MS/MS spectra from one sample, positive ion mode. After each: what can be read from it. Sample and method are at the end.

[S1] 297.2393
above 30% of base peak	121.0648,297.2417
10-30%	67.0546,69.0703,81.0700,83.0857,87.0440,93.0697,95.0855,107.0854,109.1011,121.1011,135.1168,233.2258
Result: Ion formula probably C18H33O3+. RT = 4.9 min

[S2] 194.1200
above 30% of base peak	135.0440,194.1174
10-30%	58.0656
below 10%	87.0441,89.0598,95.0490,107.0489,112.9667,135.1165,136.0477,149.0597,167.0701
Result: Ion C11H16NO2+, likely [M+H]+ of C11H15NO2; structure open. RT = 4.9 min.
Possible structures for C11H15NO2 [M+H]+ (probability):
  Butyl 4-aminobenzoate, CCCCOC(=O)c1ccc(N)cc1, p=0.20
  pentyl pyridine-4-carboxylate, CCCCCOC(=O)c1ccncc1, p=0.04
  something else, p=0.76

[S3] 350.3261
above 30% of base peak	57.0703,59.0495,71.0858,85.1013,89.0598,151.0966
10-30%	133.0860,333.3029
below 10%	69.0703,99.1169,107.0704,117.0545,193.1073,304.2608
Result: Tentatively 2-[2-(2-tridecoxyethoxy)ethoxy]ethanol, CCCCCCCCCCCCCOCCOCCOCCO or a related isomer (C19H40O4, [M+NH4]+). RT = 4.9 min.
Possible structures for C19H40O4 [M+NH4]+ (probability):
  2-[2-(2-tridecoxyethoxy)ethoxy]ethanol, CCCCCCCCCCCCCOCCOCCOCCO, p=0.56
  2-[2-[2-(11-methyldodecoxy)ethoxy]ethoxy]ethanol, CC(C)CCCCCCCCCCOCCOCCOCCO, p=0.07
  something else, p=0.37

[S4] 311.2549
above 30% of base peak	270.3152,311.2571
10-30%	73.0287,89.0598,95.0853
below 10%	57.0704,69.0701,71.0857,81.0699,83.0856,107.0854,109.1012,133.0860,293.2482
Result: By mass alone: 133.0860 C6H13O3+, 109.1012 C8H13+, 95.0853 C7H11+, 89.0598 C4H9O2+, 83.0856 C6H11+, 81.0699 C6H9+, 73.0287 C3H5O2+, 71.0857 C5H11+. Commonly read as 133.0860 (polyethylene glycol unit), 89.0598 (polyethylene glycol unit), though other structures fit. RT = 5.0 min

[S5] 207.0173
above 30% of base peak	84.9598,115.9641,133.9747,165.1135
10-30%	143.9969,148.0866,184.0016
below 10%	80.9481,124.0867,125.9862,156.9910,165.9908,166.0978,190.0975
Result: No confident match or formula. RT = 5.0 min

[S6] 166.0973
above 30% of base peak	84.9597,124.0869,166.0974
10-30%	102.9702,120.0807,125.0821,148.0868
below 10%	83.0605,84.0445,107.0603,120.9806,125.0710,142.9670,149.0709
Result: Ion formula probably C8H12N3O+. RT = 5.0 min.
Possible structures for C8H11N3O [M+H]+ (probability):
  N-(4,6-dimethylpyrimidin-2-yl)acetamide, CC(=O)Nc1nc(C)cc(C)n1, p=0.04
  1-(4,6-dimethyl-1,3,5-triazin-2-yl)propan-2-one, CC(=O)Cc1nc(C)nc(C)n1, p=0.03
  N-(2,6-dimethylpyrimidin-4-yl)acetamide, CC(=O)Nc1cc(C)nc(C)n1 (in silico), p=0.03
  something else, p=0.90

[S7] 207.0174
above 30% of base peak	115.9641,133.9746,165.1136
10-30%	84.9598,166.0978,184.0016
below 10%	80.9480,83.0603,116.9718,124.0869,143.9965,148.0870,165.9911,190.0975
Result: By mass alone: 83.0603 C4H7N2+. RT = 5.2 min

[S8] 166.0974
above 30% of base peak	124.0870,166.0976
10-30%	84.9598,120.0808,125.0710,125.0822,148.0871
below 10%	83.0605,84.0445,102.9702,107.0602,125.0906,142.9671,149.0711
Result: Ion C8H12N3O+, likely [M+H]+ of C8H11N3O; structure open. RT = 5.2 min

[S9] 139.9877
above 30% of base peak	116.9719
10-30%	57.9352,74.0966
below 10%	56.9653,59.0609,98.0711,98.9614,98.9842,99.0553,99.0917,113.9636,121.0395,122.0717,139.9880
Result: Reads as nickel adduct ion (NiC4H6N2+). RT = 5.2 min

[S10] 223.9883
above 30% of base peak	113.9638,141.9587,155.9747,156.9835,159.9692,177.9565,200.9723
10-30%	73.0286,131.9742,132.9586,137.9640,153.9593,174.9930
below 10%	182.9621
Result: Likely inorganic or metal-containing ion. RT = 5.2 min

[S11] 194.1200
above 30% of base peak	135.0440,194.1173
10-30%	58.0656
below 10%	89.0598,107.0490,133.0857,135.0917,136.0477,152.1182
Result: Ion C11H16NO2+, likely [M+H]+ of C11H15NO2; structure open. RT = 5.5 min

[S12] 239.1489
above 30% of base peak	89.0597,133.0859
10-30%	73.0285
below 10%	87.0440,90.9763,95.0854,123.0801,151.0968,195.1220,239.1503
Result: Likely pentaethylene glycol, OCCOCCOCCOCCOCCO (C10H22O6, [M+H]+). RT = 5.5 min.
Possible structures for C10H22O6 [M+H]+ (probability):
  pentaethylene glycol, OCCOCCOCCOCCOCCO, p=0.87
  something else, p=0.13

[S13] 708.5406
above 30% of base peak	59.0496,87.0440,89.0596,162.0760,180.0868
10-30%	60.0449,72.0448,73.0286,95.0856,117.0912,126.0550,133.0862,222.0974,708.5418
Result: Tentatively Bacteriohopanetetrol carbapseudopentose ether, CC(CCC(O)C(O)C(O)COC1C(N)C(O)C(O)C1(O)CO)C1CCC2(C)C1CCC1(C)C2CCC2C3(C)CCCC(C)(C)C3CCC21C or a related isomer (C41H73NO8, [M+H]+). Likely class: Prenol lipids. RT = 5.5 min.
Possible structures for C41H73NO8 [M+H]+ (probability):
  Bacteriohopanetetrol carbapseudopentose ether, CC(CCC(O)C(O)C(O)COC1C(N)C(O)C(O)C1(O)CO)C1CCC2(C)C1CCC1(C)C2CCC2C3(C)CCCC(C)(C)C3CCC21C, p=0.10
  something else, p=0.90

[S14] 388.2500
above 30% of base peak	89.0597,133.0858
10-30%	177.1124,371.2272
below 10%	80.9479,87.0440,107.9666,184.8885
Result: Tentative formulas, best first: C20H38NO4S+ (score 0.65, explains 66%). By mass alone: 89.0597 C4H9O2+. Commonly read as 89.0597 (polyethylene glycol unit), though other structures fit. RT = 5.5 min

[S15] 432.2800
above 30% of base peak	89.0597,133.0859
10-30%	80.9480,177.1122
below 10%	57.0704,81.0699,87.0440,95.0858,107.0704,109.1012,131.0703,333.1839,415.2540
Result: Likely Nonaethylene glycol, OCCOCCOCCOCCOCCOCCOCCOCCOCCO (C18H38O10, [M+NH4]+). Likely class: Organooxygen compounds. RT = 5.6 min.
Possible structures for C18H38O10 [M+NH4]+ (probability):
  Nonaethylene glycol, OCCOCCOCCOCCOCCOCCOCCOCCOCCO, p=0.86
  something else, p=0.14

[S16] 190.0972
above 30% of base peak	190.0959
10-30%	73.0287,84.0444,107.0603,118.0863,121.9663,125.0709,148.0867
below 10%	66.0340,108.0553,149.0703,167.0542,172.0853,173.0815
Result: Mass differences fit C2H2O to 148.0867. By mass alone: 148.0867 C8H10N3+, 108.0553 C5H6N3+, 107.0603 C6H7N2+, 84.0444 C4H6NO+, 66.0340 C4H4N+. Commonly read as 84.0444 (glutamate or glutamine fragment), though other structures fit. RT = 5.6 min

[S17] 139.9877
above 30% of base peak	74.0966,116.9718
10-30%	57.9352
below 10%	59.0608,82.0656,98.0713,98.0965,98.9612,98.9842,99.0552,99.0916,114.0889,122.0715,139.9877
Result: Not annotated. RT = 5.6 min

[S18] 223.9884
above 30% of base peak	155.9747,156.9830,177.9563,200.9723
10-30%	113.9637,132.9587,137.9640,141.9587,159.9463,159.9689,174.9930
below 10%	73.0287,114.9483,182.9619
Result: Likely inorganic or metal-containing ion. RT = 5.6 min

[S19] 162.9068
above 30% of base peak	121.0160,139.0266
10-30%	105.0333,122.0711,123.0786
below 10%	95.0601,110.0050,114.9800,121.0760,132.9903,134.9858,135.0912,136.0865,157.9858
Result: Unknown. RT = 5.6 min

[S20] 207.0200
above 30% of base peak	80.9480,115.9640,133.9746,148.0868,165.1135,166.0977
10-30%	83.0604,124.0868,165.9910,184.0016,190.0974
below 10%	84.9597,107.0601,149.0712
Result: Unknown. RT = 5.7 min

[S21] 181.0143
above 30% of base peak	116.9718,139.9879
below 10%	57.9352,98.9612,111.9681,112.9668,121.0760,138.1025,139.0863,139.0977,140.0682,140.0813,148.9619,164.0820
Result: Reads as nickel adduct ion (NiC6H9N3+). RT = 5.7 min

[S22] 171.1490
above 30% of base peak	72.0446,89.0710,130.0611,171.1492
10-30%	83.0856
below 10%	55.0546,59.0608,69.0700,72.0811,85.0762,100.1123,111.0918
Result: Ion C9H19N2O+, likely [M+H]+ of C9H18N2O; structure open. RT = 5.7 min.
Possible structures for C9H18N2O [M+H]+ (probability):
  3-amino-N-cyclohexylpropanamide, NCCC(=O)NC1CCCCC1, p=0.21
  3-amino-N-(1-methylcyclopentyl)propanamide, CC1(NC(=O)CCN)CCCC1, p=0.05
  2-amino-N-cyclohexylpropanamide, CC(N)C(=O)NC1CCCCC1, p=0.03
  3-Cyclohexyl-1,1-dimethylurea, CN(C)C(=O)NC1CCCCC1, p=0.03
  something else, p=0.68

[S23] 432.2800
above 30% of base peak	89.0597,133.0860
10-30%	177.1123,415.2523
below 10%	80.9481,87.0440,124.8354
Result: Likely Nonaethylene glycol, OCCOCCOCCOCCOCCOCCOCCOCCOCCO (C18H38O10, [M+NH4]+). Likely class: Organooxygen compounds. RT = 5.8 min.
Possible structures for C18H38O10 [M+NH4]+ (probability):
  Nonaethylene glycol, OCCOCCOCCOCCOCCOCCOCCOCCOCCO, p=0.87
  something else, p=0.13

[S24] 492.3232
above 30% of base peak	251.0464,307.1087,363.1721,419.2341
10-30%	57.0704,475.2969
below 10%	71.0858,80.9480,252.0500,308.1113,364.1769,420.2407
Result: [M+NH4]+ of C28H43O4P; best candidate, uncertain: bis(2,4-ditert-butylphenyl) hydrogen phosphate, CC(C)(C)c1ccc(OP(=O)(O)Oc2ccc(C(C)(C)C)cc2C(C)(C)C)c(C(C)(C)C)c1. RT = 5.8 min.
Possible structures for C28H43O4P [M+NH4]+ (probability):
  bis(2,4-ditert-butylphenyl) hydrogen phosphate, CC(C)(C)c1ccc(OP(=O)(O)Oc2ccc(C(C)(C)C)cc2C(C)(C)C)c(C(C)(C)C)c1, p=0.64
  bis(2,6-ditert-butylphenyl) hydrogen phosphate, CC(C)(C)c1cccc(C(C)(C)C)c1OP(=O)(O)Oc1c(C(C)(C)C)cccc1C(C)(C)C, p=0.04
  bis(3,5-ditert-butylphenyl) hydrogen phosphate, CC(C)(C)c1cc(OP(=O)(O)Oc2cc(C(C)(C)C)cc(C(C)(C)C)c2)cc(C(C)(C)C)c1, p=0.03
  something else, p=0.29

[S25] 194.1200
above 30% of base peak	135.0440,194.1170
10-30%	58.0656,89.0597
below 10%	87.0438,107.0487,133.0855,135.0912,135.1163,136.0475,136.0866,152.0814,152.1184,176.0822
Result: Ion C11H16NO2+, likely [M+H]+ of C11H15NO2; structure open. RT = 5.8 min

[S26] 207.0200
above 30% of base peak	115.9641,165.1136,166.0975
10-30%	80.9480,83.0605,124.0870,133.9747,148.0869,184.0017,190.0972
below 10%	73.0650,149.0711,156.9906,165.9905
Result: No confident match or formula. RT = 5.9 min

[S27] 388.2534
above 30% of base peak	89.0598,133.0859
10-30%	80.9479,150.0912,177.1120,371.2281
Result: Likely Octaethylene glycol, OCCOCCOCCOCCOCCOCCOCCOCCO (C16H34O9, [M+NH4]+). RT = 5.9 min.
Possible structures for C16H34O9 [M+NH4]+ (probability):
  Octaethylene glycol, OCCOCCOCCOCCOCCOCCOCCOCCO, p=0.89
  something else, p=0.11

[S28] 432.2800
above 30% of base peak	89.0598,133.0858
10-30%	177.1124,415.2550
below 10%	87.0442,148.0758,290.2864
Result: Likely Nonaethylene glycol, OCCOCCOCCOCCOCCOCCOCCOCCOCCO (C18H38O10, [M+NH4]+). RT = 5.9 min.
Possible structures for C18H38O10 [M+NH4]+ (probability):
  Nonaethylene glycol, OCCOCCOCCOCCOCCOCCOCCOCCOCCO, p=0.88
  something else, p=0.12

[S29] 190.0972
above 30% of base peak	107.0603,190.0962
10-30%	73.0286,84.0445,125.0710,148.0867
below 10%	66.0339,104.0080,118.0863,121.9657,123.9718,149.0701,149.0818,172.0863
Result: Ion C10H12N3O+, likely [M+H]+ of C10H11N3O; structure open. RT = 6.0 min.
Possible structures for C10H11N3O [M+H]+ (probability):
  Cc1cc(C)n2c(=O)cc(C)nc2n1 (in silico), p=0.12
  something else, p=0.88

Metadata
Source given for the study: environmental samples
Instrument: Q Exactive
Preparation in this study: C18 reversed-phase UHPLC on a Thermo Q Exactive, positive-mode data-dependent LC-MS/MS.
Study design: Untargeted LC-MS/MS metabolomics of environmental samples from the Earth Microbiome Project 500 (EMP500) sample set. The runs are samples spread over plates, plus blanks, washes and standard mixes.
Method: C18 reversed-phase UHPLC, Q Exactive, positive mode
Study: EMP 500 Metabolomics
Keywords: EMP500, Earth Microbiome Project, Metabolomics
